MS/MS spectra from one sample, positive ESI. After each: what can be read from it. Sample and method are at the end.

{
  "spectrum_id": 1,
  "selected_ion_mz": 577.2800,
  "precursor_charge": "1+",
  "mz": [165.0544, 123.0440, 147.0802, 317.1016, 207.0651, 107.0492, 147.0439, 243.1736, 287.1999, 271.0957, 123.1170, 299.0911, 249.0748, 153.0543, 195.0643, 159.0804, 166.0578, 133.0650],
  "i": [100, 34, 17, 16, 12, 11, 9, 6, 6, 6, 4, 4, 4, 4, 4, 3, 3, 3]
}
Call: By mass alone: 123.0440 C7H7O2+, 107.0492 C7H7O+. tR 4.3 min.

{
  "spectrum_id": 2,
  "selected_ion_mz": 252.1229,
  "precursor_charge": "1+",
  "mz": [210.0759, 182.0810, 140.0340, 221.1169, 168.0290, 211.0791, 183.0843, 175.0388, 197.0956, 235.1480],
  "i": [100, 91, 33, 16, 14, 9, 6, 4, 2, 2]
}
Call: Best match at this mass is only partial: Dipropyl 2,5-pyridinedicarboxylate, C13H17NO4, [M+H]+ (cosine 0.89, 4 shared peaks). By mass alone: 140.0340 C6H6NO3+. tR 4.6 min.

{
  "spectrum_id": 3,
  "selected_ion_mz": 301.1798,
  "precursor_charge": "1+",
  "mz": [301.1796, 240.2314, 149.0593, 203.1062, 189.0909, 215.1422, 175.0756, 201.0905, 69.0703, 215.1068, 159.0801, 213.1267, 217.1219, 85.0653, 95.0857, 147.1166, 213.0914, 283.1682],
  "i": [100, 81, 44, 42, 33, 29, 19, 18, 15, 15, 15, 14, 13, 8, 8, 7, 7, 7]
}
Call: By mass alone: 147.1166 C11H15+, 95.0857 C7H11+, 85.0653 C5H9O+, 69.0703 C5H9+. tR 4.4 min.

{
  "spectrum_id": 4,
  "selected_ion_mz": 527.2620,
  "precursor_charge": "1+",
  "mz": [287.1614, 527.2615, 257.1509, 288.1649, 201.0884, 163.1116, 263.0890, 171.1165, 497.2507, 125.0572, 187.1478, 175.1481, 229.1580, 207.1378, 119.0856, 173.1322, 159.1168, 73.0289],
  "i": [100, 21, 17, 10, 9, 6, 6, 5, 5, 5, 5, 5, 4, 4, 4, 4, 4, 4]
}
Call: By mass alone: 171.1165 C13H15+. tR 4.3 min.

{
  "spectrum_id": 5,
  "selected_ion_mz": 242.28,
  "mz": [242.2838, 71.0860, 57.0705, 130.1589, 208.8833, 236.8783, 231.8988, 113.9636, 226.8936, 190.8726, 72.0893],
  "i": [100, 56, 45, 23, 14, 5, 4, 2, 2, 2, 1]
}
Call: No annotation. tR 4.5 min.

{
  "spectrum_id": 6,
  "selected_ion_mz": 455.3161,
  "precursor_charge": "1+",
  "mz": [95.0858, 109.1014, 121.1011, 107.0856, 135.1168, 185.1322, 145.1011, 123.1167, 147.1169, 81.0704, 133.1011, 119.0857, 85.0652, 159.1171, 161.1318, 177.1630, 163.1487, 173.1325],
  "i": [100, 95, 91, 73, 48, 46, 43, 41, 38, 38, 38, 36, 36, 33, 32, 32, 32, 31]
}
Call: By mass alone: 173.1325 C13H17+, 163.1487 C12H19+, 159.1171 C12H15+, 147.1169 C11H15+, 145.1011 C11H13+, 135.1168 C10H15+, 133.1011 C10H13+, 123.1167 C9H15+, 119.0857 C9H11+, 109.1014 C8H13+, 107.0856 C8H11+, 95.0858 C7H11+, 85.0652 C5H9O+, 81.0704 C6H9+. tR 4.4 min.

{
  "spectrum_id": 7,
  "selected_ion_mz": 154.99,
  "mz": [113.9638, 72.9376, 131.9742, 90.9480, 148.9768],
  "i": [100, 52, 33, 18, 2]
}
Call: Likely inorganic or metal-containing ion. tR 4.5 min.

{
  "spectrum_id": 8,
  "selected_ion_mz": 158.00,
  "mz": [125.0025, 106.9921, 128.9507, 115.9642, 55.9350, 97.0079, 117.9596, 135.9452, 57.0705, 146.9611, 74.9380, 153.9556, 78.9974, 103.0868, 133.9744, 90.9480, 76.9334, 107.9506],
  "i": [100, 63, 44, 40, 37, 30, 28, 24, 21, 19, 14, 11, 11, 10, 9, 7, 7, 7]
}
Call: Likely inorganic or metal-containing ion. tR 4.6 min.

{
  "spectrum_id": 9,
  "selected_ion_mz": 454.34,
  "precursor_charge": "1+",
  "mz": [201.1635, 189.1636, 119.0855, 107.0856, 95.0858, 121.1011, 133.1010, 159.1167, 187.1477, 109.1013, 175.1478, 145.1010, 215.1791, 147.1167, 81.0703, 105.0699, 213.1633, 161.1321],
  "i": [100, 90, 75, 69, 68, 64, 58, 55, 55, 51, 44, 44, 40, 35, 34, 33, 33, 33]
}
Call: Ion formula C30H45O3+; adduct and structure open. What was isolated is the M+1 isotope of that ion. tR 4.6 min.

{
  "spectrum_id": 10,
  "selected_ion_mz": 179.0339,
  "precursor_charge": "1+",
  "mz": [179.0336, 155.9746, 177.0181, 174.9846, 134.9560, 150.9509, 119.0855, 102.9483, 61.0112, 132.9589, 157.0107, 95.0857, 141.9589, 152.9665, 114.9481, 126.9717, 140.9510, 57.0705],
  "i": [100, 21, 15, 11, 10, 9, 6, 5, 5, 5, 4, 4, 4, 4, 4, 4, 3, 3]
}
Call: No confident match or formula. tR 4.4 min.

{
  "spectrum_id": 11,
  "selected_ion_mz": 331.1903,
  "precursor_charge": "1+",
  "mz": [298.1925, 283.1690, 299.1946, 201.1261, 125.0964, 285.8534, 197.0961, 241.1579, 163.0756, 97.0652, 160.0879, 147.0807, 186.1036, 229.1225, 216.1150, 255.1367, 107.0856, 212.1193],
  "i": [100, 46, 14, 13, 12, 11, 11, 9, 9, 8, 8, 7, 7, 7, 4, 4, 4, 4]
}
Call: By mass alone: 125.0964 C8H13O+, 97.0652 C6H9O+. tR 4.4 min.

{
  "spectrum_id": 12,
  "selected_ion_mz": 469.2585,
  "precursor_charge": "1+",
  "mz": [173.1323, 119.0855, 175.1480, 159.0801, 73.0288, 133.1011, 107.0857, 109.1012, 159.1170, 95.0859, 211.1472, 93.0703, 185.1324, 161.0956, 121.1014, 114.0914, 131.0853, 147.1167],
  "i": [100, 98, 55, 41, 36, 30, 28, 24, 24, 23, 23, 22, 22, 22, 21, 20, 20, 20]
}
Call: By mass alone: 173.1323 C13H17+, 159.1170 C12H15+, 147.1167 C11H15+, 133.1011 C10H13+, 131.0853 C10H11+, 119.0855 C9H11+, 114.0914 C6H12NO+, 109.1012 C8H13+, 107.0857 C8H11+, 95.0859 C7H11+, 93.0703 C7H9+, 73.0288 C3H5O2+. tR 4.5 min.

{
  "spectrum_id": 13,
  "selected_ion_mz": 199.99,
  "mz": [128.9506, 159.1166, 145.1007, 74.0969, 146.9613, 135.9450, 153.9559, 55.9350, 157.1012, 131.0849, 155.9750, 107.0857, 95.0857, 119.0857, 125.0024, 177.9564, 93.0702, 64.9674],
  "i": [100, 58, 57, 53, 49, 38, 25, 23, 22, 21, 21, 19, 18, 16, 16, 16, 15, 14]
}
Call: Likely iron adduct ion: FeC4H13O3Cl+. This scan alone may not settle the call. tR 4.4 min.

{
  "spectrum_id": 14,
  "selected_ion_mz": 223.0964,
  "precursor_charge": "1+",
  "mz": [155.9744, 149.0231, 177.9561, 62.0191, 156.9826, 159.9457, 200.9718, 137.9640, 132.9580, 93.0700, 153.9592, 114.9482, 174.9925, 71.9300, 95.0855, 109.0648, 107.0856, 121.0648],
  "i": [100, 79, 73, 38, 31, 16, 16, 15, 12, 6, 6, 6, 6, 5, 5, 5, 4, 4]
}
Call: By mass alone: 95.0855 C7H11+, 93.0700 C7H9+. tR 4.3 min.

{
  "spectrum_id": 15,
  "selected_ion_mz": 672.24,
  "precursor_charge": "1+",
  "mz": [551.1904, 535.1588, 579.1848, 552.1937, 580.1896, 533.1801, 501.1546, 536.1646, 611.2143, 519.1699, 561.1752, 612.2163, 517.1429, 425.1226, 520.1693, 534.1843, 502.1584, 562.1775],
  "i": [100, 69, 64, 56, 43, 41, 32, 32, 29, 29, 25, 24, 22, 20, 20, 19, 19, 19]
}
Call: Ion formula probably C34H39O14+. What was isolated is the M+1 isotope of that ion. tR 4.2 min.

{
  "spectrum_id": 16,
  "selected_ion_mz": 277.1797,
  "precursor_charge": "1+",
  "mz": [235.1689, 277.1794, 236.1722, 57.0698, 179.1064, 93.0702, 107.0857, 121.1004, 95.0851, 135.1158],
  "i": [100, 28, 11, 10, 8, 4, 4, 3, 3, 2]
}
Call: By mass alone: 57.0698 C4H9+. tR 4.4 min.

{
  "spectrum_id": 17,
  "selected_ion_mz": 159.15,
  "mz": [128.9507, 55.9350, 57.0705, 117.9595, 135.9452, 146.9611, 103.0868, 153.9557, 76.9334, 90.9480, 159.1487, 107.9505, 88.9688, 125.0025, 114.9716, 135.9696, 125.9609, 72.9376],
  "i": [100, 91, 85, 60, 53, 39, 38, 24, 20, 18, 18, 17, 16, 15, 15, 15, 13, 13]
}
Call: By mass alone: 103.0868 C4H11N2O+, 57.0705 C4H9+. tR 4.5 min.

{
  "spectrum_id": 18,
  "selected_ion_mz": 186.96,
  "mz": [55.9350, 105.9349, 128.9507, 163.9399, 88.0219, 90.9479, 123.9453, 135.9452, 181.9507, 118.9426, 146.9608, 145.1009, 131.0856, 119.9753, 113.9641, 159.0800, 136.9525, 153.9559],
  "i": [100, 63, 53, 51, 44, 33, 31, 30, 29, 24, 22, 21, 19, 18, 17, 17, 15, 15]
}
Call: Likely inorganic or metal-containing ion. tR 4.4 min.

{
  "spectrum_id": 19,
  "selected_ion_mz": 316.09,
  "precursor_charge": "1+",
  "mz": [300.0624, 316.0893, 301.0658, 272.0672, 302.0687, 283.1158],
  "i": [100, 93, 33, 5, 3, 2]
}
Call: Ion C17H15O6+, likely [M+H]+ of C17H14O6; structure open. What was isolated is the M+1 isotope of that ion. tR 4.3 min.

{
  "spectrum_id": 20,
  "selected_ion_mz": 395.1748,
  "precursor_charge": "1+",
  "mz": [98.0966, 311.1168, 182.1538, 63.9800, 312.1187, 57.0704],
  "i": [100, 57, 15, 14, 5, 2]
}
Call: By mass alone: 98.0966 C6H12N+. tR 4.5 min.

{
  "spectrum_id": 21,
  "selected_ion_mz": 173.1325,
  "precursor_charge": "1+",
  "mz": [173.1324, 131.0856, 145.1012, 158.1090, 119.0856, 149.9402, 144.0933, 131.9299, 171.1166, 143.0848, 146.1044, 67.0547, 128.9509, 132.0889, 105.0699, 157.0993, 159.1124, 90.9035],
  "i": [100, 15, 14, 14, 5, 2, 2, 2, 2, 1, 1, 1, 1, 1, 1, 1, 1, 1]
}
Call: By mass alone: 171.1166 C13H15+, 145.1012 C11H13+, 131.0856 C10H11+, 119.0856 C9H11+, 105.0699 C8H9+, 67.0547 C5H7+. tR 4.3 min.

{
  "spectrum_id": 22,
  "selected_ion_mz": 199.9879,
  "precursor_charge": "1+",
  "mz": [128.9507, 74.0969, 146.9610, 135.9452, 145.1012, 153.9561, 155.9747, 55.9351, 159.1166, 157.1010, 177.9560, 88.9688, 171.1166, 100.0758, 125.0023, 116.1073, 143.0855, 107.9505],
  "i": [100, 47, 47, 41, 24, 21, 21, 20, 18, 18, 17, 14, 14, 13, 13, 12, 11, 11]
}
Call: Likely iron adduct ion: FeC5H8N2O3+. tR 4.5 min.

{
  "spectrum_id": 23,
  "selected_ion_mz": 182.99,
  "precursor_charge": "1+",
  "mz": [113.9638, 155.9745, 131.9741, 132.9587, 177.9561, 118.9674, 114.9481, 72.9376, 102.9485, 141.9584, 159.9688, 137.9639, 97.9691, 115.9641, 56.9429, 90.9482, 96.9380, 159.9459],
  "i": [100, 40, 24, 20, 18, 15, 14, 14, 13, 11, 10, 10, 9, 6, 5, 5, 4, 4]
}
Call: Likely inorganic or metal-containing ion. tR 4.6 min.

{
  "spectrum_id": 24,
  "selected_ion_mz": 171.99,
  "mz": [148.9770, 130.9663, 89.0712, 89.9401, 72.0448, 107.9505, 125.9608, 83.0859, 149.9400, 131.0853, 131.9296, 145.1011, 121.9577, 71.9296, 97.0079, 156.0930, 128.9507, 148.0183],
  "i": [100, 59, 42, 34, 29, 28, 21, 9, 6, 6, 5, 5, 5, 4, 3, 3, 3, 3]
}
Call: Likely inorganic or metal-containing ion. tR 4.5 min.

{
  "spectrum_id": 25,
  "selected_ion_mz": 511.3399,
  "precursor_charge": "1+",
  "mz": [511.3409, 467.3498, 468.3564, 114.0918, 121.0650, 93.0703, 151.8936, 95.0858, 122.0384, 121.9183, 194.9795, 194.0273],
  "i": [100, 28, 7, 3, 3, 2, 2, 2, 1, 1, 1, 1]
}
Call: By mass alone: 121.0650 C8H9O+, 114.0918 C6H12NO+, 95.0858 C7H11+, 93.0703 C7H9+. tR 4.6 min.

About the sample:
Organism: Euphorbiaceae
MS platform: Q-Exactive Plus
Preparation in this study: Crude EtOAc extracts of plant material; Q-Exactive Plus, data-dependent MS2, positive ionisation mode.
Setting: New Caledonia
Extract: ethyl acetate
Material: plant crude extract
Method: Q-Exactive Plus, ddMS2, positive mode
Study: New Caledonian Euphorbiaceae part1
Tags: euphorbiaceae, new-caledonia
